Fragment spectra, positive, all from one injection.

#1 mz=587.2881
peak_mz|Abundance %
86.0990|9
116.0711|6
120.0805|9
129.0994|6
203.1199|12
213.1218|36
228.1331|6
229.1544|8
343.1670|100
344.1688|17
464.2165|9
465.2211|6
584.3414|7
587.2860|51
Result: Low-mass fragments fit 120.0805 C8H10N+, 116.0711 C5H10NO2+. No confident formula. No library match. RT 4.1 min.

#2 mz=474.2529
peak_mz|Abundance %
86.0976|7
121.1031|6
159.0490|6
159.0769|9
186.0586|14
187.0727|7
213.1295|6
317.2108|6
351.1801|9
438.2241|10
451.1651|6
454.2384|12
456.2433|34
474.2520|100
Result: Neutral losses: H2O to 456.2433. Low-mass fragments fit 159.0769 C6H11N2O3+. No confident formula. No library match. RT 4.2 min.

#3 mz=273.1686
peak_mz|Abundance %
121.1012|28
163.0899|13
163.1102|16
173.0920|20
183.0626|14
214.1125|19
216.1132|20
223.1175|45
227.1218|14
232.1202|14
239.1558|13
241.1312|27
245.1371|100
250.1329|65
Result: Neutral losses: C2H4 to 245.1371. Low-mass fragments fit 121.1012 C9H13+. No confident formula. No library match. RT 4.3 min.

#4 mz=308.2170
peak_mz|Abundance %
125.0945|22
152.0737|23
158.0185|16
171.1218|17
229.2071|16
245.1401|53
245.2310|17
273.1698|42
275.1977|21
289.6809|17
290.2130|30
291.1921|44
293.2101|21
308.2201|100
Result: Neutral losses: NH3 to 291.1921. No confident formula. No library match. RT 4.3 min.

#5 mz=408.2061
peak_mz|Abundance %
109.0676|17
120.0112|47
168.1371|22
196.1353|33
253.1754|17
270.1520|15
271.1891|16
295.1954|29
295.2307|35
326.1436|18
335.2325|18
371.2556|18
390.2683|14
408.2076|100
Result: No confident formula. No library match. RT 4.4 min.

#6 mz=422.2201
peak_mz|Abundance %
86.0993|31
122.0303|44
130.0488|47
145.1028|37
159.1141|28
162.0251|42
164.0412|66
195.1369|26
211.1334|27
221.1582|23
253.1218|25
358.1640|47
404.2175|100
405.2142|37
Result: No confident formula. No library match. RT 4.4 min.

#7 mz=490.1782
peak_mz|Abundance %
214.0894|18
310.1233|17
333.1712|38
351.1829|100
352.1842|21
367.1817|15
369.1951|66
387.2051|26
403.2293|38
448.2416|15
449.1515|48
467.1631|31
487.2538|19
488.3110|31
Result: No confident formula. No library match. RT 4.5 min.

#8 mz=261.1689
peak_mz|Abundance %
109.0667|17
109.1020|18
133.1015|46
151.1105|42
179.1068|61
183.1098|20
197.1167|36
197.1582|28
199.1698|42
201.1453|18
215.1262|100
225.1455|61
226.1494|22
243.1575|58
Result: Tentative composition C13H25O5+. This scan alone may not settle the call. RT 4.8 min.

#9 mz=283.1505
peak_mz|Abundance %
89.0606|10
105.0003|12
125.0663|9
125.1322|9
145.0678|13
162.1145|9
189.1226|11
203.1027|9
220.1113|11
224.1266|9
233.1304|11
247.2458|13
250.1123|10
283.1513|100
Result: Tentative composition C13H24NaO5+. This ion alone may not settle the call. RT 4.8 min.

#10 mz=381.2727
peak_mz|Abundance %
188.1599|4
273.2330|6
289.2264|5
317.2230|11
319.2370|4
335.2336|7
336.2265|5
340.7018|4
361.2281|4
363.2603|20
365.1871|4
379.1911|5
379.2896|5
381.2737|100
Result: No confident formula. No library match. RT 4.8 min.

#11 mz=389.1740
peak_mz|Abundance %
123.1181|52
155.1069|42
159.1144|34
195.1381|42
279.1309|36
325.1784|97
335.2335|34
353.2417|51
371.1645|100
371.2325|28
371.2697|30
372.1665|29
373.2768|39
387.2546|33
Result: Neutral losses: H2O to 371.1645. Low-mass fragments fit 155.1069 C9H15O2+. No confident formula. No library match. RT 4.8 min.

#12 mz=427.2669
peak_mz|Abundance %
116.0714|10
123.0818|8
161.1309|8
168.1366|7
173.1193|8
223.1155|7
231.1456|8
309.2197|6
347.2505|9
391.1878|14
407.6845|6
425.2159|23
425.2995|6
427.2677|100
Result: Low-mass fragments fit 116.0714 C5H10NO2+. No confident formula. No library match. RT 4.8 min.

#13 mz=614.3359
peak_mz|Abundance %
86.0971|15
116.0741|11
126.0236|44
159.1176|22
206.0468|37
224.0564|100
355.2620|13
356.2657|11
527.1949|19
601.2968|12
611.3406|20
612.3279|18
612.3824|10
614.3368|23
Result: Low-mass fragments fit 159.1176 C12H15+, 86.0971 C5H12N+. No confident formula. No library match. RT 4.8 min.

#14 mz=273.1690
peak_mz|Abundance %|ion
79.0555|17|
97.0660|12|
135.1178|12|C10H15+
145.1010|12|C11H13+
163.1109|34|
173.0949|20|
181.1230|27|C11H17O2+ (C3H8O3 lost)
191.1059|100|C12H15O2+ (C2H10O3 lost)
209.1162|20|
209.1547|19|C13H21O2+ (CH2O2 + H2O lost)
227.1283|24|C12H19O4+ (C2H6O lost)
237.1501|12|
255.1607|18|C14H23O4+ (H2O lost)
257.1605|15|
Result: Tentative composition C14H25O5+. This scan alone may not settle the call. Confidence 0.88. RT 4.9 min.
Chance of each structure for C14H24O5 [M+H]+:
- 4% methyl 4-[5-(4-methoxy-4-oxobutyl)oxolan-2-yl]butanoate, COC(=O)CCCC1CCC(CCCC(=O)OC)O1
- 3% dimethyl 4-oxododecanedioate, COC(=O)CCCCCCCC(=O)CCC(=O)OC
- 3% ethyl 4-[5-(3-hydroxybutyl)oxolan-2-yl]-4-oxobutanoate, CCOC(=O)CCC(=O)C1CCC(CCC(C)O)O1
- 90% none of these

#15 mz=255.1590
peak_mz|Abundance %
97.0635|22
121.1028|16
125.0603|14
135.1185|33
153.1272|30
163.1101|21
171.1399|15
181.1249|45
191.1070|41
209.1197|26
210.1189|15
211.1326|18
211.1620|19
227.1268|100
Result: Tentative composition C14H23O4+. Some main peaks are unassigned, so the spectrum may be mixed. RT 4.9 min.

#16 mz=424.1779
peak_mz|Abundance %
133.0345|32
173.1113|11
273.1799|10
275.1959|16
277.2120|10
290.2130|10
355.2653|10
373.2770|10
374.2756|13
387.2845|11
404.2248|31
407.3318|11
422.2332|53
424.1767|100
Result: No confident formula. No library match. RT 5.1 min.

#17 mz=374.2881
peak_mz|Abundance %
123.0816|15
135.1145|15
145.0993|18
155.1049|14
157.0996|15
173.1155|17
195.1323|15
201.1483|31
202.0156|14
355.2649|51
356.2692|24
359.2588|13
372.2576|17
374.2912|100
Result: Tentative composition C20H40NO5+. This scan alone may not settle the call. RT 5.1 min.

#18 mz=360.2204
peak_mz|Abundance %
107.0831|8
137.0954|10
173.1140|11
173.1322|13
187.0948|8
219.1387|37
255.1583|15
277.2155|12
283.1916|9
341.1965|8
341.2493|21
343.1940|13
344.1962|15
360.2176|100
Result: Neutral losses: NH3 to 343.1940. Low-mass fragments fit 173.1322 C13H17+. No confident formula. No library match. RT 5.2 min.

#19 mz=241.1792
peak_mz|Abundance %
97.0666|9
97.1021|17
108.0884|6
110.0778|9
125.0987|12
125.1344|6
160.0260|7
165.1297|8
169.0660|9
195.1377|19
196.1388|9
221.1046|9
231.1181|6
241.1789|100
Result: Tentative composition C14H25O3+. RT 5.2 min.

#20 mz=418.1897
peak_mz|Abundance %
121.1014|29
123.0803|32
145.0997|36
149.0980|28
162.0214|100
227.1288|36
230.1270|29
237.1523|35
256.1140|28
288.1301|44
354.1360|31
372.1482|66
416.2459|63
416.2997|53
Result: Neutral losses: C2H6O to 372.1482. Low-mass fragments fit 121.1014 C9H13+. No confident formula. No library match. RT 5.2 min.

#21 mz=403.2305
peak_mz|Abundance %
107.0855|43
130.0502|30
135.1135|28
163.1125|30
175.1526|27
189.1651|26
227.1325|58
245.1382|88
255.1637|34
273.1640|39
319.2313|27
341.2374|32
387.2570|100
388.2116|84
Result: Low-mass fragments fit 163.1125 C11H15O+, 130.0502 C5H8NO3+, 107.0855 C8H11+. No confident formula. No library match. RT 5.5 min.

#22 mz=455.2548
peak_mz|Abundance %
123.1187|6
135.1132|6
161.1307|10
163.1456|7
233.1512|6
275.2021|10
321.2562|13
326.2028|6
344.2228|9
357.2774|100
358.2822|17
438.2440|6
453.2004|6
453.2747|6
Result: Neutral losses: H3PO4 to 357.2774. Low-mass fragments fit 135.1132 C5H15N2O2+. No confident formula. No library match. RT 5.5 min.

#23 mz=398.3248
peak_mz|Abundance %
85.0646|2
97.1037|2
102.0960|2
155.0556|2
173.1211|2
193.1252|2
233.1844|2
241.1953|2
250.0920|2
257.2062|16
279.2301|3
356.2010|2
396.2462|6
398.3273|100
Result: No confident formula. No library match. RT 5.6 min.

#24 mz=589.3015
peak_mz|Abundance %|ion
133.0999|15|
180.0984|60|C5H14N3O4+
181.1018|22|
221.1511|15|
301.1522|100|
302.1553|17|
303.1770|16|
343.1645|38|C19H23N2O4+
344.1698|22|C14H24N4O6+•
466.2297|21|
469.3268|17|
587.3539|30|
587.3931|15|
589.2944|37|
Result: Tentative composition C33H41N4O6+. Likely class: Tetrapyrroles and derivatives. Confidence 0.61. RT 5.8 min.
Chance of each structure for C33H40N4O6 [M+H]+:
- 24% C=CC1=C(C)C(CC2=NC(=Cc3[nH]c(CC4NC(=O)C(C)=C4CC)c(C)c3CCC(=O)O)C(CCC(=O)O)=C2C)NC1=O
- 14% CCC1=C(C)C(=Cc2[nH]c(Cc3[nH]c(C=C4NC(=O)C(C)=C4CC)c(C)c3CCC(=O)O)c(CCC(=O)O)c2C)NC1=O
- 3% C=CC1=C(C)C(=O)NC1CC1=NC(=Cc2[nH]c(CC3NC(=O)C(CC)=C3C)c(C)c2CCC(=O)O)C(CCC(=O)O)=C1C
- 59% none of these

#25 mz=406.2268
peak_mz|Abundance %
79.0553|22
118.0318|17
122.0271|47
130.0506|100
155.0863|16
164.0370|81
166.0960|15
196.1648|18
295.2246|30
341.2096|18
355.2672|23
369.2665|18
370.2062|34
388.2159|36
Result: Neutral losses: H2O to 388.2159, 2 H2O to 370.2062. Low-mass fragments fit 155.0863 C12H11+, 130.0506 C5H8NO3+. No confident formula. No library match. RT 5.9 min.

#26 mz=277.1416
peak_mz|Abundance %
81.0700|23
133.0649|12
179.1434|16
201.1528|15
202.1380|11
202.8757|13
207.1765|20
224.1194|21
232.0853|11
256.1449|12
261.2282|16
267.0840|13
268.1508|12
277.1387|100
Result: Neutral losses: C2H7N to 232.0853. Low-mass fragments fit 81.0700 C6H9+. No confident formula. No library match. RT 6.0 min.

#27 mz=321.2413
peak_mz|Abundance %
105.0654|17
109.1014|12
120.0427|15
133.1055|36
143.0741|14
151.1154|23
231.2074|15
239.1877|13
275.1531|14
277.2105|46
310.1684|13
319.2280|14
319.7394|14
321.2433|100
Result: Tentative composition C20H33O3+. This scan alone may not settle the call. Some main peaks are unassigned, so the spectrum may be mixed. RT 6.3 min.

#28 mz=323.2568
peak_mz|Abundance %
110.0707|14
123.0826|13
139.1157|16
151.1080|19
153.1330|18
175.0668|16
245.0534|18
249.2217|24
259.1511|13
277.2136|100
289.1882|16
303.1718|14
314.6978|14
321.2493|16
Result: Composition C20H35O3+; not identified further. This scan alone may not settle the call. Some main peaks are unassigned, so the spectrum may be mixed. RT 6.4 min.

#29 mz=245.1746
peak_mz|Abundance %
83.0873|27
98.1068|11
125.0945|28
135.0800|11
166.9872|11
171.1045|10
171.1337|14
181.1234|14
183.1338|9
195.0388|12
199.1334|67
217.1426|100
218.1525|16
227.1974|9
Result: C13H25O4+; most likely C13H24O4 as [M+H]+. No structure assigned. RT 7.1 min.

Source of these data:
Organism or sample type: Mus musculus
Instrument: maXis
Time: 6 months
Extract: ethanol-water (9:1)
Method: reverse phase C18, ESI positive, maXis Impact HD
Antibiotics: none
Strain: C57Bl/6
Genotype: wild type
Health: obese only
Treatment: high-fat diet
Material: feces
Title: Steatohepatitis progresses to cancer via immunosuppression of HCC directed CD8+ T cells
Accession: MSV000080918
